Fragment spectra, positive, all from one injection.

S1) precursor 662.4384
strong (>30%): 184.0749 [C5H15NO4P+] 662.4454 [C34H65NO9P+ (precursor)]
medium (5-30%): 104.1068 [C5H14NO+] 124.9975
weak (<5%): 133.0888 160.0756 182.0895 236.0465 269.1337 276.0133 308.2811 322.7350 347.2161 400.7516 413.2747 420.7285 459.2835 659.8202
Call: Tentative composition C34H65NO9P+. Estimated probability 0.75. Elutes at 9.7 min.

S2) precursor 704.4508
strong (>30%): 184.0747 [C5H15NO4P+]
medium (5-30%): 125.0010 [C2H6O4P+] 185.0802 704.4489 [C36H67NO10P+ (precursor)]
weak (<5%): 86.0991 89.0613 160.1144 213.1182 311.1484 316.1318 337.1017 349.2906 352.2258 493.2267 537.2516 643.6780 670.3982 702.4867
Call: Probably PC 28:3;O2, C36H66NO10P, as [M+H]+. Estimated probability 0.75. Elutes at 9.7 min.

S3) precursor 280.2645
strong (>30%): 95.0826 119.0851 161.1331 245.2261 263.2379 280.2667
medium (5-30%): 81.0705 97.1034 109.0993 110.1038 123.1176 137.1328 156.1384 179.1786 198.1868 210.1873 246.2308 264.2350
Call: A weak lead: FA 18:2 amide, C18H33NO, [M+H]+. Elutes at 9.6 min.

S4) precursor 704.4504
strong (>30%): 184.0738 [C5H15NO4P+] 704.4514 [C36H67NO10P+ (precursor)]
medium (5-30%): 125.0011 [C2H6O4P+] 185.0770
weak (<5%): 86.0993 123.0403 147.1010 149.0614 166.0662 184.0152 186.0790 188.9631 321.2363 345.2231 361.2158 371.2883 497.3524
Call: Probably PS 30:2, C36H66NO10P, as [M+H]+. A better scan would help confirm this. Estimated probability 0.78. Elutes at 9.7 min.

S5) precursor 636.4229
strong (>30%): 184.0734 [C5H15NO4P+] 636.4246 [C32H63NO9P+ (precursor)]
weak (<5%): 86.0988 95.0852 125.0002 [C2H6O4P+] 185.0757 191.1079 263.1280 266.1521 340.1619 351.2343 411.7717 419.2656 546.8110 580.9904 620.0647 633.7275 634.1582
Call: C32H63NO9P+; most likely C32H62NO9P as [M+H]+. No structure assigned. Likely class: Glycerophospholipids. Estimated probability 0.82. Elutes at 9.5 min.

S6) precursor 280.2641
strong (>30%): 245.2278 [C18H29+] 263.2376 [C18H31O+] 280.2643 [C18H34NO+ (precursor)]
medium (5-30%): 81.0700 [C6H9+] 83.0861 [C6H11+] 93.0715 95.0861 [C7H11+] 97.1023 [C7H13+] 109.1028 [C8H13+] 114.0920 [C6H12NO+] 121.1030 123.1170 [C9H15+] 128.1078 [C7H14NO+] 133.1010 149.1324 [C11H17+] 151.1494 [C11H19+] 165.1652 [C12H21+] 264.2383
Call: A weak lead: FA 18:2 amide, C18H33NO, [M+H]+. Estimated probability 0.58. Elutes at 9.8 min.

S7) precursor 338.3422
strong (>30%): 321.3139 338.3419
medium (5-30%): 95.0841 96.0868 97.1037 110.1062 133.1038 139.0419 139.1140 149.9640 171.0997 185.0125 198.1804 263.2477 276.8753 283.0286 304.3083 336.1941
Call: Tentative composition C22H44NO+. Elutes at 9.8 min.

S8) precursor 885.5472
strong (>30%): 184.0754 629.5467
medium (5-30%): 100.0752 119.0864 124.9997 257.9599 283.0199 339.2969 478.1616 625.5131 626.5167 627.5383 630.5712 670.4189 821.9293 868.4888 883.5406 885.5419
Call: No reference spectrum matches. No confident formula. Small ions: 119.0864 C9H11+. Elutes at 9.5 min.

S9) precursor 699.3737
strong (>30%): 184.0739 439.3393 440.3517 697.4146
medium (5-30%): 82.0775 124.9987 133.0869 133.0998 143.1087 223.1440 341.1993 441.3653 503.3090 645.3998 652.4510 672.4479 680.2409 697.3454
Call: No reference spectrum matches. No confident formula. Small ions: 133.0869 C6H13O3+. Elutes at 9.7 min.

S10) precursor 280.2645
strong (>30%): 95.0867 [C7H11+] 109.1022 [C8H13+] 245.2292 [C18H29+] 263.2377 [C18H31O+] 280.2659 [C18H34NO+ (precursor)]
medium (5-30%): 81.0708 [C6H9+] 97.1019 [C7H13+] 111.1202 121.1024 [C9H13+] 123.1191 128.1051 133.1017 [C10H13+] 135.1153 137.1342 [C10H17+] 147.1172 [C11H15+] 151.1523 179.1794 264.2412
Call: Probably FA 18:2 amide, C18H33NO, as [M+H]+. Estimated probability 0.70. Elutes at 9.7 min.

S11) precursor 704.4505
strong (>30%): 184.0746 [C5H15NO4P+] 704.4484 [C36H67NO10P+ (precursor)]
medium (5-30%): 185.0764
weak (<5%): 86.0978 119.0858 124.9989 133.0853 181.1375 209.0827 224.0631 269.0601 279.1674 345.2402 353.2028 432.7949 506.3558 506.3964 696.9023
Call: C36H67NO10P+; most likely C36H66NO10P as [M+H]+. No structure assigned. Likely class: Glycerophospholipids. Estimated probability 0.80. Elutes at 9.7 min.

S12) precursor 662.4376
strong (>30%): 184.0739 [C5H15NO4P+] 662.4384 [C34H65NO9P+ (precursor)]
medium (5-30%): 125.0009 [C2H6O4P+]
weak (<5%): 86.0949 132.9966 157.9528 185.0750 198.1394 210.0544 221.1072 253.1387 254.0488 435.7305 487.2904 506.3565 547.2693 574.2266 660.3961
Call: Tentative composition C34H65NO9P+. A better scan would help confirm this. Estimated probability 0.73. Elutes at 9.7 min.

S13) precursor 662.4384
strong (>30%): 184.0737 [C5H15NO4P+]
medium (5-30%): 97.0680 99.0824 124.9981 185.0815 [C9H13O4+] 194.8480 241.0676 334.2584 412.7797 477.3588 [C29H49O5+] 491.2293 537.2516 662.4387 [C34H65NO9P+ (precursor)]
weak (<5%): 250.1143 356.9111 463.7531 633.3331 659.3401
Call: Tentative composition C34H65NO9P+. Estimated probability 0.75. Elutes at 9.6 min.

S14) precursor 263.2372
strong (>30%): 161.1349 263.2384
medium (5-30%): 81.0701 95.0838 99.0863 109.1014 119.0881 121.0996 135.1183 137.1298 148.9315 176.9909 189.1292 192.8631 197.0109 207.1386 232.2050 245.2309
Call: The ion is C18H31O+. Much of the strong signal is not assigned to this ion. Elutes at 9.7 min.

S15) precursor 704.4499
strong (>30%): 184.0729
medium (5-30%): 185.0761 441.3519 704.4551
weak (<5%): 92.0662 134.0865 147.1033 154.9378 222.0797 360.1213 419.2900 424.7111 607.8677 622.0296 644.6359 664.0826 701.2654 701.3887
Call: Tentative composition C36H67NO10P+. Elutes at 9.6 min.

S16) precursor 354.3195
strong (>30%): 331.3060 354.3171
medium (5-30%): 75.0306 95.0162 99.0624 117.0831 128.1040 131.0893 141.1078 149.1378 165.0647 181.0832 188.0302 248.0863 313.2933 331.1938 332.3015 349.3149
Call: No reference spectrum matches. No confident formula. Elutes at 9.7 min.

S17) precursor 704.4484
strong (>30%): 184.0745 [C5H15NO4P+]
medium (5-30%): 89.0610 125.0009 [C2H6O4P+] 349.0385 579.9882 702.4409
weak (<5%): 97.0666 163.0119 166.0664 [C12H8N+] 185.0779 228.1031 [C14H14NO2+] 284.8080 343.0214 415.2073 486.2444 560.6805 630.8004 651.0276
Call: Probably PC 28:3;O2, C36H66NO10P, as [M+H]+. Estimated probability 0.75. Elutes at 9.6 min.

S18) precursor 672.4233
strong (>30%): 184.0750 [C5H15NO4P+] 489.3526 [C30H50O3P+] 672.4236 [C35H63NO9P+ (precursor)]
medium (5-30%): 89.0609 103.0420 [C7H5N+•] 124.9979 131.0818 313.1817 [C20H25O3+] 414.2972 427.1804 444.0418 467.7330 475.2270 490.3580 [C29H48NO5+] 506.3616 [C26H53NO6P+] 614.3536 626.9525 655.2239
Call: Tentative composition C35H63NO9P+. Estimated probability 0.59. Elutes at 9.7 min.

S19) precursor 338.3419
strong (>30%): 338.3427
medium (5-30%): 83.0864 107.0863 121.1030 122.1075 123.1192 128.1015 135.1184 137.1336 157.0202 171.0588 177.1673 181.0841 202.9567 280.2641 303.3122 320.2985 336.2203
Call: Tentative composition C22H44NO+. Elutes at 9.8 min.

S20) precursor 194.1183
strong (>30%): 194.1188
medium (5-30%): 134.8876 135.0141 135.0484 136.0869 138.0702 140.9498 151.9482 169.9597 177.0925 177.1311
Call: Tentative composition C11H16NO2+. A better scan would help confirm this. Elutes at 9.5 min.

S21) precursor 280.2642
strong (>30%): 245.2284 [C18H29+] 263.2379 [C18H31O+] 280.2655 [C18H34NO+ (precursor)]
medium (5-30%): 81.0710 [C6H9+] 83.0866 [C6H11+] 95.0870 [C7H11+] 97.1022 [C7H13+] 109.1024 [C8H13+] 123.1199 137.1314 142.1234 [C8H16NO+] 149.1313 151.1489 [C11H19+] 163.1490 [C12H19+] 165.1648 [C12H21+] 184.1692 246.2299 264.2411
Call: A weak lead: FA 18:2 amide, C18H33NO, [M+H]+. Estimated probability 0.58. Elutes at 9.6 min.

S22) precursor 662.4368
strong (>30%): 184.0743 [C5H15NO4P+]
medium (5-30%): 86.0994 124.9990 185.0780 369.2201 [C20H34O4P+] 644.3405 660.4210
weak (<5%): 147.0995 175.0300 179.0010 226.0844 [C7H17NO5P+] 321.1124 343.1419 436.7619 513.7999 520.0585 555.7109 567.3945
Call: A weak lead: PS O-28:2, C34H64NO9P, [M+H]+. A better scan would help confirm this. Estimated probability 0.68. Elutes at 9.6 min.

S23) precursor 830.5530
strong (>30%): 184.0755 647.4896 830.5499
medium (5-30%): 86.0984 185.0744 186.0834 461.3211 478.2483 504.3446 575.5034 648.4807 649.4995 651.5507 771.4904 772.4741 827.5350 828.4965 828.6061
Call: C44H81NO11P+; most likely C44H80NO11P as [M+H]+. No structure assigned. Elutes at 9.7 min.

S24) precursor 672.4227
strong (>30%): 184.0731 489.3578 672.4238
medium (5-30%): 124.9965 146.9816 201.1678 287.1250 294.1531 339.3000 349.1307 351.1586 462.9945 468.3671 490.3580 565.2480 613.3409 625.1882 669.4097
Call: Tentative composition C33H64NNaO9P+. Elutes at 9.7 min.

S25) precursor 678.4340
strong (>30%): 184.0732 [C9H12O4+•] 678.4315 [C34H65NO10P+ (precursor)]
medium (5-30%): 125.0004 [C2H6O4P+] 185.0742 676.4067
weak (<5%): 95.0863 148.1057 211.0905 271.2463 297.1633 345.1638 368.1997 379.9823 496.2464 533.1732 611.0261 613.3584 648.8218
Call: Tentative composition C34H65NO10P+. Estimated probability 0.75. Elutes at 9.5 min.

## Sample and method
Species: Mus musculus
Instrument: maXis 4G
Preparation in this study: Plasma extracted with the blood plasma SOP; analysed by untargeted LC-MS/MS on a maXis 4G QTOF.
Group: specific-pathogen-free mouse
Study: Nobel twin study blood plasma
Keywords: blood, serum, twins, NAFLD, Cirrhosis
